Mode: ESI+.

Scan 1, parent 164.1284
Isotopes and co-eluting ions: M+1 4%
58.066 / 0.11 "C3H8N+ (loss of C4H10O3)" | 58.928 / 0.01 | 70.013 / 0.01 | 77.933 / 0.01 | 80.004 / 0.01 | 80.104 / 0.01 | 87.926 / 0.01 | 88.077 / 0.04 "C4H10NO+ (loss of C3H8O2)" | 91.983 / 0.01 | 100.025 / 0.01 | 102.092 / 0.08 "C5H12NO+ (loss of C2H6O2)" | 107.868 / 0.01 | 120.102 / 0.09 "C5H14NO2+ (loss of C2H4O)" | 164.128 / 1.00 "C7H18NO3+ (precursor)"
Annotation: [M]+ of C7H18NO3, probably tris(2-hydroxyethyl)-methylazanium, C[N+](CCO)(CCO)CCO. Likely class: Organonitrogen compounds. Elutes at 17.0 min.
Structure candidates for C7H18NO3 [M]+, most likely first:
tris(2-hydroxyethyl)-methylazanium, C[N+](CCO)(CCO)CCO: 0.74
none of these: 0.26

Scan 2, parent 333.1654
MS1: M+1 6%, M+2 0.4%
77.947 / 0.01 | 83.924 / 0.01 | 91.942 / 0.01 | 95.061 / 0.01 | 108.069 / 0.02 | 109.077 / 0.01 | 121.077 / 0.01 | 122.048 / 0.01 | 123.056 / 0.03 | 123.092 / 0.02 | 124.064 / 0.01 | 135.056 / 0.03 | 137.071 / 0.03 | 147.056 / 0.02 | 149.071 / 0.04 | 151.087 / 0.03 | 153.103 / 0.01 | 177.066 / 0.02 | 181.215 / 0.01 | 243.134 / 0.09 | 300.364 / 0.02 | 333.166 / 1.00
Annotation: By mass alone: 153.103 C8H13N2O+, 123.092 C7H11N2+, 109.077 C6H9N2+, 95.061 C5H7N2+. Tentative formulas, best first: C14H25N2O7+ 0.29. Elutes at 18.3 min.

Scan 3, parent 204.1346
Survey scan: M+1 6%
70.066 / 1.00 "C4H8N+ (loss of C4H10N2O3)" | 106.846 / 0.02 | 112.087 / 0.52 "C5H10N3+ (loss of C3H8O3)" | 204.135 / 0.68 "C8H18N3O3+ (precursor)"
Annotation: Ion formula probably C8H18N3O3+. The call may need more than this one scan. Elutes at 19.1 min.

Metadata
Organism or sample type: Homo sapiens
Acquired on: Thermo Q Exactive HF hybrid Orbitrap
Material: feces
Clinical group: not peanut allergic (tolerant)
Run details: chromatography: HILIC; SeQuant ZIC-pHILIC (150 x 2.1 mm,5um); allergic infant: Tolerant 8 yrs
Dataset: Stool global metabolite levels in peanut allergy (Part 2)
